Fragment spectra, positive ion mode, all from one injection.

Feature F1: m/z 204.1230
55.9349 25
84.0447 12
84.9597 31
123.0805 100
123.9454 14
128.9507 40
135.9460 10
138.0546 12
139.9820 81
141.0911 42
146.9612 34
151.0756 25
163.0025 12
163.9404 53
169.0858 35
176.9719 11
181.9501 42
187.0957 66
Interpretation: C9H18NO4+; most likely C9H14O4 as [M+NH4]+. No structure assigned. Much of the strong signal is not assigned to this ion. tR 2.3 min.

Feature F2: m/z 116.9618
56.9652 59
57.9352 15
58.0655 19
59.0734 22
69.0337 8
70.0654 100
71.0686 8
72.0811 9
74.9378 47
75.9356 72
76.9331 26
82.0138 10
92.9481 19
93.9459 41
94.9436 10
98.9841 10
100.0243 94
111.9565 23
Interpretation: Likely inorganic or metal-containing ion. This scan alone may not settle the call. (p = 0.78). tR 0.2 min.

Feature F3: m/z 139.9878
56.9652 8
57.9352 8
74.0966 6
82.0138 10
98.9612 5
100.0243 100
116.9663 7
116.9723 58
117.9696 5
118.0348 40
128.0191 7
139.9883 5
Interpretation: Likely inorganic or metal-containing ion. (p = 0.80). tR 0.2 min.

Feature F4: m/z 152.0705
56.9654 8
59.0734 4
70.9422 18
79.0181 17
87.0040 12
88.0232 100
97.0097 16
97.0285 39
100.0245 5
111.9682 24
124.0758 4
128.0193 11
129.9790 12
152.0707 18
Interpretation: Ion formula C8H10NO2+; adduct and structure open. Much of the strong signal is not assigned to this ion. tR 3.5 min.

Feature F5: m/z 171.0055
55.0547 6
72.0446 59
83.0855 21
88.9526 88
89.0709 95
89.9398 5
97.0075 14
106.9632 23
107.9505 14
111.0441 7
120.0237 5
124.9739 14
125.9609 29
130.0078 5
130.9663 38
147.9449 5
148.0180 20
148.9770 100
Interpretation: Unassigned. tR 4.0 min.

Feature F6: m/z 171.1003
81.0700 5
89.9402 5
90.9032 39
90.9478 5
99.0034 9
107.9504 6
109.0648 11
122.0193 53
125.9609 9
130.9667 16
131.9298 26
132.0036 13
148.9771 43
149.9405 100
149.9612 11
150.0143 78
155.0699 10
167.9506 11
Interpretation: Ion formula probably C9H15O3+. This scan alone may not settle the call. Much of the strong signal is not assigned to this ion. tR 1.3 min.

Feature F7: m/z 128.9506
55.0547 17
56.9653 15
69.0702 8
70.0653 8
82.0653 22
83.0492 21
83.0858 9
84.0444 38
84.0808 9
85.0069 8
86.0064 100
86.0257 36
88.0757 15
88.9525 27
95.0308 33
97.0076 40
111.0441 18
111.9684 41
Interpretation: Not annotated. tR 2.9 min.

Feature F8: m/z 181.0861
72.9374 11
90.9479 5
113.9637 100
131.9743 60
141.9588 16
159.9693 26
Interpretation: Ion formula probably C10H13O3+. Much of the strong signal is not assigned to this ion. tR 3.4 min.

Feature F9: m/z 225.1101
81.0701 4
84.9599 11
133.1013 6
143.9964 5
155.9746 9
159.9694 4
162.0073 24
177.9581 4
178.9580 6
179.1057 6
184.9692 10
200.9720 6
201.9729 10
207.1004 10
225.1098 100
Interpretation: Mass differences fit H2O to 207.1004, CH2O2 to 179.1057. Fragments with one fitting formula: 81.0701 C6H9+. tR 1.1 min.

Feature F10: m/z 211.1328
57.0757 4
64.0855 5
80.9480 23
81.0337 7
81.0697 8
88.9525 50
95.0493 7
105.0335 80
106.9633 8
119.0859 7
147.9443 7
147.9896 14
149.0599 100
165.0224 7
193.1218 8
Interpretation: C12H19O3+; most likely C12H18O3 as [M+H]+. No structure assigned. (p = 0.73). tR 4.7 min.
Annotated peaks: 193.1218 = C12H17O2+ loss of H2O | 149.0599 = C9H9O2+ loss of C3H10O | 119.0859 = C9H11+ loss of C3H8O3 | 105.0335 = C7H5O+ | 95.0493 = C6H7O+ | 81.0697 = C6H9+ | 81.0337 = C5H5O+

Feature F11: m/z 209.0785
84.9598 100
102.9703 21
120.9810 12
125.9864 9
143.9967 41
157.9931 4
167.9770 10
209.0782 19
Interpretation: Ion formula C9H14NaO4+; adduct and structure open. Another ion of the same compound would help confirm this. Much of the strong signal is not assigned to this ion. tR 2.3 min.

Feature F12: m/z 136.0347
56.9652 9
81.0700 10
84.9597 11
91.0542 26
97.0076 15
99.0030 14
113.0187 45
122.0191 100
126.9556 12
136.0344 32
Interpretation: Fragments with one fitting formula: 91.0542 C7H7+. Often a marker: 91.0542 (benzyl or tropylium); isomers are possible. tR 0.3 min.

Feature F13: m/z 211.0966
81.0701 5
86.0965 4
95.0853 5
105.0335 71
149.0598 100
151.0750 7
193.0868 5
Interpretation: [M+H]+ of C11H14O4; a weak lead is 2-(2-Hydroxyethoxy)ethyl benzoate, O=C(OCCOCCO)c1ccccc1 or something close to it. Likely class: Benzene and substituted derivatives. (p = 0.52). tR 1.1 min.
Annotated peaks: 193.0868 = C11H13O3+ loss of H2O | 151.0750 = C9H11O2+ loss of C2H4O2 | 149.0598 = C9H9O2+ loss of C2H6O2 | 105.0335 = C7H5O+ | 95.0853 = C7H11+ | 81.0701 = C6H9+
Candidates for C11H14O4 [M+H]+, with the chance of each: 2-(2-Hydroxyethoxy)ethyl benzoate, O=C(OCCOCCO)c1ccccc1 0.43 | other 0.57

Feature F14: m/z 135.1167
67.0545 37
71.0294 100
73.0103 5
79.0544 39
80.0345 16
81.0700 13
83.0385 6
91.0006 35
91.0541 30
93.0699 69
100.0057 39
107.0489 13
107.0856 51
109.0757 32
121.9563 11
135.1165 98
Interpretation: Ion formula C10H15+; adduct and structure open. tR 5.5 min.

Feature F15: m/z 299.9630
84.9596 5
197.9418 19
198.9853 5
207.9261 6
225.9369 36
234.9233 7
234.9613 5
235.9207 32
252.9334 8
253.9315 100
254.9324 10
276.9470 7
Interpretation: Likely inorganic or metal-containing ion. (p = 0.80). tR 0.2 min.

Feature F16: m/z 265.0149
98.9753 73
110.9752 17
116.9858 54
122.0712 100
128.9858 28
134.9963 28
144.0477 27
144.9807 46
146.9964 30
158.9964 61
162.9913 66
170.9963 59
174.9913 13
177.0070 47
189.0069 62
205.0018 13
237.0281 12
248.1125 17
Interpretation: Reads as calcium adduct ion (CaC12H10O3Na+). (p = 0.73). tR 0.3 min.

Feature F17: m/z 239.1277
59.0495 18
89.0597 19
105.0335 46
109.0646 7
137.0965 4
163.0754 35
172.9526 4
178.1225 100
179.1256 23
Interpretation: C13H19O4+; most likely C13H18O4 as [M+H]+. No structure assigned. tR 4.6 min.

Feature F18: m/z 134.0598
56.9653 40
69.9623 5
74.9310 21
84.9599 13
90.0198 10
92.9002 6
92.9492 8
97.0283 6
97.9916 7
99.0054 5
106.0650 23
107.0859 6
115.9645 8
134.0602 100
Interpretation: Ion formula probably C8H8NO+. tR 2.3 min.

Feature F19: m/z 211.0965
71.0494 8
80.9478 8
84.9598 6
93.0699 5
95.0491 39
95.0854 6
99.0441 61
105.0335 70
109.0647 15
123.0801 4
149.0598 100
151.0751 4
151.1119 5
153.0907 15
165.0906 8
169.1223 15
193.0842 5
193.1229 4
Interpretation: [M+H]+ of C11H14O4; a weak lead is 2-(2-Hydroxyethoxy)ethyl benzoate, O=C(OCCOCCO)c1ccccc1 or something close to it. Likely class: Benzene and substituted derivatives. (p = 0.51). tR 2.1 min.
Annotated peaks: 165.0906 = C10H13O2+ loss of CH2O2 | 153.0907 = C9H13O2+ loss of C2H2O2 | 151.0751 = C9H11O2+ loss of C2H4O2 | 149.0598 = C9H9O2+ loss of C2H6O2 | 123.0801 = C8H11O+ loss of C3H4O3 | 109.0647 = C7H9O+ | 105.0335 = C7H5O+ | 99.0441 = C5H7O2+ | 95.0854 = C7H11+ | 95.0491 = C6H7O+ | 93.0699 = C7H9+ | 71.0494 = C4H7O+
Candidates for C11H14O4 [M+H]+, with the chance of each: 2-(2-Hydroxyethoxy)ethyl benzoate, O=C(OCCOCCO)c1ccccc1 0.49 | other 0.51

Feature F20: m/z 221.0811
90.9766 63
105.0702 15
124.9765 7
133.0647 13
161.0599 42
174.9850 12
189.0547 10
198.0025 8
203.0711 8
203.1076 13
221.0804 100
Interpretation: Ion formula probably C12H13O4+. tR 2.7 min.

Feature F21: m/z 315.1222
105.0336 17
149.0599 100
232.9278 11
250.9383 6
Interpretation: Ion formula probably C18H19O5+. This scan alone may not settle the call. (p = 0.71). tR 3.8 min.
Annotated peaks: 149.0599 = C9H9O2+ | 105.0336 = C7H5O+

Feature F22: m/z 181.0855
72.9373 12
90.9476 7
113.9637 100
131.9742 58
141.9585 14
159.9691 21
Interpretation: Likely inorganic or metal-containing ion. (p = 0.80). tR 4.3 min.

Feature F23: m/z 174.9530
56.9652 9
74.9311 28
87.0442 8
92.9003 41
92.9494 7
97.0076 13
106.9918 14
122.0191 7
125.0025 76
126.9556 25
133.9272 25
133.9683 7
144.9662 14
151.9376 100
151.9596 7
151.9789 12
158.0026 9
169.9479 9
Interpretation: Likely inorganic or metal-containing ion. (p = 0.80). tR 2.3 min.

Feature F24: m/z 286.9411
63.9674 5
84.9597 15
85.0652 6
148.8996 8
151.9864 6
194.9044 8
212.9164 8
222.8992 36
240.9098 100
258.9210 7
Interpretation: Likely inorganic or metal-containing ion. (p = 0.80). tR 4.4 min.

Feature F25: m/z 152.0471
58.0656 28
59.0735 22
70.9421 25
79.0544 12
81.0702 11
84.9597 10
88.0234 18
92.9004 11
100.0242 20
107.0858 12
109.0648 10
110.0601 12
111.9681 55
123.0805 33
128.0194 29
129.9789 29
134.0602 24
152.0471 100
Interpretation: Fragments with one fitting formula: 79.0544 C6H7+, 58.0656 C3H8N+. tR 2.0 min.

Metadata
Organism or sample type: Homo sapiens
Mass spectrometer: Q Exactive
Run details: method: C18 RP-UHPLC Q Exactive positive; material: feces; dose: 1 mg feces; dilution factor: DF100
Data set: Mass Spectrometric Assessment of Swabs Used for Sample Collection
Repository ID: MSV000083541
